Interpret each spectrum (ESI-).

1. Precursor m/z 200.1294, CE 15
55.656|0.126 65.373|0.168 89.136|0.144 158.120|1.000(C8H16NO2- (C2H2O lost)) 158.419|0.139 158.439|0.196 159.124|0.168
Best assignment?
Ion C10H18NO3-, likely [M-H]- of C10H19NO3; structure open. Class: Carboxylic acids and derivatives. (p = 0.99). It comes off at 6.5 min.
Structure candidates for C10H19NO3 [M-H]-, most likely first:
  N-Acetylaminooctanoic acid, CCCCCCC(NC(C)=O)C(=O)O 0.15
  2-acetamido-6-methylheptanoic acid, CC(=O)NC(CCCC(C)C)C(=O)O 0.03
  other 0.82

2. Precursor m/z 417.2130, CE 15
75.009|0.029(C2H3O3-) 85.030|0.110(C4H5O2-) 99.010|0.027(C4H3O3-) 113.025|0.095(C5H5O3-) 117.018|0.037 195.176|0.070(C13H23O-) 197.193|0.039(C13H25O-) 223.169|0.086(C14H23O2- (C6H10O7 lost)) 241.181|0.448(C14H25O3- (C6H8O6 lost)) 242.186|0.078 243.197|0.090(C14H27O3- (C6H6O6 lost)) 283.190|0.036(C16H27O4- (C4H6O5 lost)) 299.187|0.044(C16H27O5- (C4H6O4 lost)) 417.212|1.000(precursor)
What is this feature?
Best ion formula, uncertain: C20H33O9-. (p = 0.84). It comes off at 7.1 min.

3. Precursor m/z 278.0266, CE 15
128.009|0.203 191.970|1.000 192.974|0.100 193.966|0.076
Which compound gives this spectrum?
Likely inorganic or metal-containing ion. (p = 0.80). It comes off at 7.0 min.

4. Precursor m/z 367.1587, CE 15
96.960|0.223(HO4S-) 113.023|0.054(C5H5O3-) 149.133|0.123(C11H17-) 151.102|0.041 155.145|0.036(C10H19O-) 177.128|0.036(C12H17O- (C7H10O4S lost)) 193.124|0.086(C12H17O2- (C7H10O3S lost)) 193.128|0.028(C9H21O2S- (C10H6O3 lost)) 203.109|0.040(C13H15O2- (C6H12O3S lost)) 247.169|0.027(C16H23O2- (C3H4O3S lost)) 265.144|0.042(C15H21O4- (C4H6OS lost)) 305.891|0.028 349.163|0.037 367.158|1.000(precursor)
What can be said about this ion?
Tentatively dehydroepiandrosterone sulfate, CC12CCC3C(CC=C4CC(OS(=O)(=O)O)CCC43C)C1CCC2=O (C19H28O5S, [M-H]-). (p = 0.57). It comes off at 7.0 min.
Structure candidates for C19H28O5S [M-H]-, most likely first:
  dehydroepiandrosterone sulfate, CC12CCC3C(CC=C4CC(OS(=O)(=O)O)CCC43C)C1CCC2=O 0.57
  CC1CC2C(CC=C3CC(OS(=O)(=O)O)CCC32C)C2CCC(=O)C12 0.04
  other 0.39

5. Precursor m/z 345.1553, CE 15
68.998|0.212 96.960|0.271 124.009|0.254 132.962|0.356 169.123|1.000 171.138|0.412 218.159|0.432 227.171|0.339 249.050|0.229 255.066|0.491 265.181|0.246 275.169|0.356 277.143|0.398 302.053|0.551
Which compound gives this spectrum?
Best ion formula, uncertain: C16H25O8-. This scan alone may not settle the call. Some main peaks are unassigned, so the spectrum may be mixed. It comes off at 7.1 min.

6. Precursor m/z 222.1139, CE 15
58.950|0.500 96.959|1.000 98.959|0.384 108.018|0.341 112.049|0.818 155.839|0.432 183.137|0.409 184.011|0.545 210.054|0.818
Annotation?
Best ion formula, uncertain: C12H16NO3-. This scan alone may not settle the call. Some main peaks are unassigned, so the spectrum may be mixed. It comes off at 6.9 min.

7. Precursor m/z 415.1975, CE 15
71.015|0.177 85.029|0.219(C4H5O2-) 96.959|0.131 113.024|0.288(C5H5O3-) 116.928|0.112 179.142|0.262 221.153|0.153 235.128|0.120 239.166|1.000(C14H23O3- (C6H8O6 lost)) 240.168|0.241 241.182|0.522(C14H25O3- (C6H6O6 lost)) 243.158|0.112 251.168|0.144 415.198|0.959(precursor)
Best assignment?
Best ion formula, uncertain: C20H31O9-. (p = 0.63). It comes off at 6.7 min.

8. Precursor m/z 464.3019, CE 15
85.029|0.013(C4H5O2-) 270.110|0.010 271.121|0.017(C13H19O6- (C13H23N lost)) 272.128|0.015 286.145|0.038 287.150|0.031(C14H23O6- (C12H19N lost)) 287.197|0.011 287.222|0.022(C16H31O4- (C10H11NO2 lost)) 287.232|0.013 355.107|0.013 387.107|0.018 398.269|0.010(C25H36NO3- (CH6O3 lost)) 420.314|0.049(C25H42NO4- (CO2 lost)) 464.301|1.000(precursor)
Which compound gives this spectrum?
Ion C26H42NO6-, likely [M-H]- of C26H43NO6; structure open. This scan alone may not settle the call. (p = 0.74). It comes off at 6.5 min.
Structure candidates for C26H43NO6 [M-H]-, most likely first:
  CC(CCC(=O)NCC(=O)O)C1CCC2C3CC(O)C4CC(O)CCC4(C)C3CC(O)C12C 0.07
  CC12CCC3C(CCC4CCC(O)C(O)C43C)C1CCC2C(CO)CCC(=O)NCC(=O)O 0.03
  CC(CCC(=O)NCC(=O)O)C1CCC2C3CC(O)C4(O)CC(O)CCC4(C)C3CCC12C 0.03
  other 0.87

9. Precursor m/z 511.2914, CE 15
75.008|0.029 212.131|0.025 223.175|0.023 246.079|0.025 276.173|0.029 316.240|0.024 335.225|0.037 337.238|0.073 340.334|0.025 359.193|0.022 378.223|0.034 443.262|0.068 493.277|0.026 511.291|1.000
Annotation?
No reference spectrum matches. Ranked ion formulas (unconfirmed): C29H37F2N4O2- (87% of fragment height). It comes off at 7.0 min.

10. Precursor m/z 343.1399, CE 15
85.030|0.108(C4H5O2-) 167.108|1.000(C10H15O2- (C6H8O6 lost)) 168.112|0.107 168.116|0.060
Which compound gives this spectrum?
Ion C16H23O8-, likely [M-H]- of C16H24O8; structure open. This scan alone may not settle the call. (p = 0.93). It comes off at 6.6 min.

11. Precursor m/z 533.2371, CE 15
113.024|0.046(C5H5O3-) 443.211|0.077(C25H31O7- (CH7NaO3 lost)) 465.249|1.000 466.253|0.338 467.255|0.044 489.215|0.197 490.219|0.060 533.238|0.188(precursor)
What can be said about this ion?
[M-H+HCOONa]- of C25H38O8; a weak lead is Androsterone glucuronide, CC12CCC3C(CCC4CC(OC5OC(C(=O)O)C(O)C(O)C5O)CCC43C)C1CCC2=O or something close to it. Class: Steroids and steroid derivatives. Another ion of the same compound would help confirm this. (p = 0.52). It comes off at 7.2 min.

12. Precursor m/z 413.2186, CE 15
71.012|0.076 75.009|0.104(C2H3O3-) 85.030|0.289(C4H5O2-) 99.008|0.194(C4H3O3-) 113.025|1.000(C5H5O3-) 175.025|0.102(C6H7O6-) 195.144|0.098 219.177|0.089(C15H23O- (C6H10O7 lost)) 239.166|0.094(C14H23O3- (C7H10O5 lost)) 241.185|0.086 289.180|0.076(C18H25O3- (C3H8O5 lost)) 294.220|0.076 345.190|0.124(C17H29O7- (C4H4O lost)) 413.217|0.521(precursor)
What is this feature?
Best ion formula, uncertain: C21H33O8-. (p = 0.80). It comes off at 7.2 min.

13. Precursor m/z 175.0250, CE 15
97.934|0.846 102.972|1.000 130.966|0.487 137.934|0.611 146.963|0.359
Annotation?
Best ion formula, uncertain: C6H7O6-. Some main peaks are unassigned, so the spectrum may be mixed. It comes off at 7.2 min.

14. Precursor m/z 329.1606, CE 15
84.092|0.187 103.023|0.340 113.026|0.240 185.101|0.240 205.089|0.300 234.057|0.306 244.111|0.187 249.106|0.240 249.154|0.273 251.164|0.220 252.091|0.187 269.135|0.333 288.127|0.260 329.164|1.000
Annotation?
Best ion formula, uncertain: C16H25O7-. Some main peaks are unassigned, so the spectrum may be mixed. It comes off at 6.6 min.

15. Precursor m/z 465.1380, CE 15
75.009|0.295(C2H3O3-) 85.030|0.871(C4H5O2-) 113.024|1.000(C5H5O3-) 245.117|0.370 287.201|0.679 289.105|0.489(C14H18NaO5- (C6H8O6 lost)) 289.217|0.281 347.223|0.497 405.229|0.360 447.238|0.876
Which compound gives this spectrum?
Best ion formula, uncertain: C20H26NaO11-. Another ion of the same compound would help confirm this. (p = 0.76). It comes off at 7.1 min.

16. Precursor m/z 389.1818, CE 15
85.030|0.090(C4H5O2-) 101.024|0.051(C4H5O3-) 106.021|0.035 113.025|0.138(C5H5O3-) 113.099|0.037 209.156|0.047(C13H21O2- (C5H8O7 lost)) 213.147|0.039 214.888|0.133 215.167|0.027(C12H23O3- (C6H6O6 lost)) 267.161|0.035(C15H23O4- (C3H6O5 lost)) 345.192|0.329(C17H29O7- (CO2 lost)) 346.191|0.043 371.169|0.061(C18H27O8- (H2O lost)) 389.182|1.000(precursor)
What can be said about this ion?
Ion C18H29O9-, likely [M+CH3COO]- of C16H26O7; structure open. Another ion of the same compound would help confirm this. (p = 0.71). It comes off at 6.6 min.

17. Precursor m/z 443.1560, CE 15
85.030|0.060(C4H5O2-) 113.025|0.121(C5H5O3-) 179.144|0.310(C12H19O-) 180.148|0.061 193.035|0.100(C6H9O7-) 205.125|0.041(C13H17O2-) 223.134|1.000(C13H19O3-) 224.138|0.206 267.125|0.650(C14H19O5- (C6H8O6 lost)) 268.127|0.123
Which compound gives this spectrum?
Best ion formula, uncertain: C20H27O11-. (p = 0.59). It comes off at 7.1 min.
Structure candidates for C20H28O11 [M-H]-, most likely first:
  CC12CCC(C(=O)OC3OC(C(=O)O)C(O)C(O)C3O)C(CCC(=O)O)C1CCC2=O 0.38
  other 0.62

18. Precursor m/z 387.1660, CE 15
85.031|0.490(C4H5O2-) 89.024|0.304(C3H5O3-) 99.009|0.282(C4H3O3-) 113.025|0.397(C5H5O3-) 129.017|0.260 143.109|0.802(C8H15O2-) 193.054|0.357 193.125|0.322(C12H17O2- (C6H10O7 lost)) 195.139|0.247(C12H19O2- (C6H8O7 lost)) 211.134|1.000(C12H19O3- (C6H8O6 lost)) 213.150|0.996(C12H21O3- (C6H6O6 lost)) 263.042|0.234(C9H11O9- (C9H16 lost)) 387.163|0.920(precursor) 387.171|0.952
Identity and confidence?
Best ion formula, uncertain: C18H27O9-. (p = 0.63). It comes off at 6.4 min.

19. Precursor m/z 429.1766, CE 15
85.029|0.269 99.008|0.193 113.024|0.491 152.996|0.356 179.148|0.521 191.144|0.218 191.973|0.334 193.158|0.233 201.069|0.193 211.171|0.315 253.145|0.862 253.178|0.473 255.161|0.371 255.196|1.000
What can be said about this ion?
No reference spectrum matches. No confident formula. Losses from the precursor: C6H8O6 to 253.145. It comes off at 7.0 min.

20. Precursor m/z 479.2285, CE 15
75.008|0.342(C2H3O3-) 85.029|0.922(C4H5O2-) 113.024|1.000(C5H5O3-) 303.197|0.583(C19H27O3- (C6H8O6 lost)) 305.212|0.496(C19H29O3- (C6H6O6 lost)) 347.223|0.268(C21H31O4- (C4H4O5 lost)) 359.225|0.299(C22H31O4- (C3H4O5 lost)) 360.227|0.138 363.217|0.176(C21H31O5- (C4H4O4 lost)) 411.202|0.156(C21H31O8- (C4H4O lost)) 421.224|0.161(C23H33O7- (C2H2O2 lost)) 463.233|0.549 464.237|0.145 479.227|0.425(precursor)
What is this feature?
Ion C25H35O9-, likely [M-H]- of C25H36O9; structure open. (p = 0.71). It comes off at 6.4 min.

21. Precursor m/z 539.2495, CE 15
85.030|0.008(C4H5O2-) 113.025|0.014(C5H5O3-) 247.171|0.018(C16H23O2-) 305.213|0.008(C19H29O3-) 333.208|0.065(C20H29O4-) 334.210|0.015 345.207|0.008(C21H29O4- (C6H10O7 lost)) 539.250|1.000(precursor)
What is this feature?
Best ion formula, uncertain: C27H39O11-. Another ion of the same compound would help confirm this. (p = 0.75). It comes off at 6.4 min.

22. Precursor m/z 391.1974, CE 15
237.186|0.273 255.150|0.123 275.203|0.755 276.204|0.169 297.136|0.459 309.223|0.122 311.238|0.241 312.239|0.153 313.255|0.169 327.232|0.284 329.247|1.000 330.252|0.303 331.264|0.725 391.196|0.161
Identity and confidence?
Best ion formula, uncertain: C18H31O9-. Another ion of the same compound would help confirm this. Some main peaks are unassigned, so the spectrum may be mixed. It comes off at 7.1 min.

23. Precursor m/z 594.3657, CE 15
100.041|0.017(C4H6NO2-) 202.072|0.016(C8H12NO5-) 391.285|0.341(C24H39O4-) 392.289|0.091 594.365|1.000(precursor)
What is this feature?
[M-H]- of C32H53NO9; a weak lead is CC(=O)NC1C(OC2CCC3(C)C(C2)CC(O)C2C3CCC3(C)C(C(C)CCC(=O)O)CCC23)OC(CO)C(O)C1O or something close to it. Class: Steroids and steroid derivatives. (p = 0.52). It comes off at 6.8 min.
Structure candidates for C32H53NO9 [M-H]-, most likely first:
  CC(=O)NC1C(OC2CCC3(C)C(CCC4C3CC(O)C3(C)C(C(C)CCC(=O)O)CCC43)C2)OC(CO)C(O)C1O 0.16
  CC(=O)NC1C(OC2CC3C4CCC(C(C)CCC(=O)O)C4(C)CCC3C3(C)CCC(O)CC23)OC(CO)C(O)C1O 0.12
  CC(=O)NC1C(OC2CCC3(C)C(C2)CC(O)C2C3CCC3(C)C(C(C)CCC(=O)O)CCC23)OC(CO)C(O)C1O 0.09
  CC(=O)NC1C(OC2CC3CC(O)CCC3(C)C3CCC4(C)C(C(C)CCC(=O)O)CCC4C23)OC(CO)C(O)C1O 0.09
  other 0.54

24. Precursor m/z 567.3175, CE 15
85.029|0.038(C4H5O2-) 103.004|0.014(C3H3O4-) 113.024|0.075(C5H5O3-) 175.025|0.023(C6H7O6-) 193.036|0.016(C6H9O7-) 373.274|0.012(C24H37O3- (C6H10O7 lost)) 391.286|0.279(C24H39O4- (C6H8O6 lost)) 392.289|0.097 505.317|0.034(C29H45O7- (CH2O3 lost)) 506.323|0.021 523.323|0.012 567.317|1.000(precursor)
What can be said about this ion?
[M-H]- of C30H48O10; a weak lead is deoxycholic acid 3-glucuronide, CC(CCC(=O)O)C1CCC2C3CCC4CC(OC5OC(C(=O)O)C(O)C(O)C5O)CCC4(C)C3CC(O)C12C or something close to it. (p = 0.61). It comes off at 7.0 min.
Structure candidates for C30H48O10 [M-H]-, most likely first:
  deoxycholic acid 3-glucuronide, CC(CCC(=O)O)C1CCC2C3CCC4CC(OC5OC(C(=O)O)C(O)C(O)C5O)CCC4(C)C3CC(O)C12C 0.48
  hyodeoxycholate 6-O-(beta-glucuronate), CC(CCC(=O)O)C1CCC2C3CC(OC4OC(C(=O)O)C(O)C(O)C4O)C4CC(O)CCC4(C)C3CCC12C 0.06
  other 0.46

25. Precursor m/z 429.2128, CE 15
85.030|0.227(C4H5O2-) 95.013|0.223(C5H3O2-) 113.025|0.264(C5H5O3-) 175.025|0.116(C6H7O6-) 209.156|0.156(C13H21O2-) 211.172|0.095(C13H23O2-) 237.146|0.107 239.163|0.098 253.144|0.120(C14H21O4- (C7H12O5 lost)) 253.182|1.000(C15H25O3- (C6H8O6 lost)) 254.185|0.276 255.160|0.399(C14H23O4- (C7H10O5 lost)) 257.176|0.410(C14H25O4- (C7H8O5 lost)) 429.214|0.555(precursor)
What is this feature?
Best ion formula, uncertain: C21H33O9-. (p = 0.81). It comes off at 6.6 min.

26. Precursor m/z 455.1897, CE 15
85.028|0.053(C2H6NaO2-) 113.024|0.133(C5H5O3-) 129.093|0.037(C7H13O2-) 149.059|0.046(C7H10NaO2-) 177.038|0.030(C4H10NaO6-) 177.053|0.053(C8H10NaO3-) 211.135|0.115(C12H19O3-) 239.126|0.029(C11H20NaO4-) 261.146|0.051(C14H22NaO3- (C6H10O7 lost)) 279.158|0.167(C14H24NaO4- (C6H8O6 lost)) 387.165|0.297 388.173|0.082 437.181|0.049(C20H30NaO9- (H2O lost)) 455.190|1.000(precursor)
Annotation?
Ion C20H32NaO10-, likely [M+Na-2H]- of C20H34O10; structure open. Another ion of the same compound would help confirm this. (p = 0.88). It comes off at 6.4 min.

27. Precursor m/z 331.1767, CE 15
85.029|0.120(C4H5O2-) 113.025|0.091(C5H5O3-) 153.128|0.097(C10H17O- (C6H10O6 lost)) 157.013|0.060 157.124|0.080(C9H17O2- (C7H10O5 lost)) 167.145|0.026(C11H19O- (C5H8O6 lost)) 197.156|0.035(C12H21O2- (C4H6O5 lost)) 245.138|0.027(C12H21O5- (C4H6O2 lost)) 251.164|0.031(C15H23O3- (CH4O4 lost)) 271.095|0.026 272.157|0.028 313.169|0.127 317.179|0.035 331.177|1.000(precursor)
Annotation?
Best ion formula, uncertain: C16H27O7-. This scan alone may not settle the call. (p = 0.77). It comes off at 6.9 min.

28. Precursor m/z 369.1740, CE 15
96.960|0.139(HO4S- hydrogen sulfate) 98.956|0.007 369.174|1.000(precursor)
Which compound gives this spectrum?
Likely epiandrosterone sulfate, CC12CCC3C(CCC4CC(OS(=O)(=O)O)CCC43C)C1CCC2=O (C19H30O5S, [M-H]-). Class: Steroids and steroid derivatives. (p = 0.78). It comes off at 7.2 min.
Structure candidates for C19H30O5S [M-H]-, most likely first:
  epiandrosterone sulfate, CC12CCC3C(CCC4CC(OS(=O)(=O)O)CCC43C)C1CCC2=O 0.78
  4-androsten-3beta,17beta-diol 17-sulfate, CC12CCC(O)C=C1CCC1C2CCC2(C)C(OS(=O)(=O)O)CCC12 0.05
  other 0.17

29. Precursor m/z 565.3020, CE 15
85.029|0.157(C4H5O2-) 113.025|0.327(C5H5O3-) 175.026|0.080(C6H7O6-) 193.036|0.042(C6H9O7-) 391.285|1.000(C24H39O4- (C6H6O6 lost)) 392.289|0.225 505.316|0.151 506.326|0.048 565.303|0.361(precursor)
What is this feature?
Ion C30H45O10-, likely [M-H]- of C30H46O10; structure open. This scan alone may not settle the call. (p = 0.81). It comes off at 6.9 min.

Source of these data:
MS platform: Waters SYNAPT G2-S
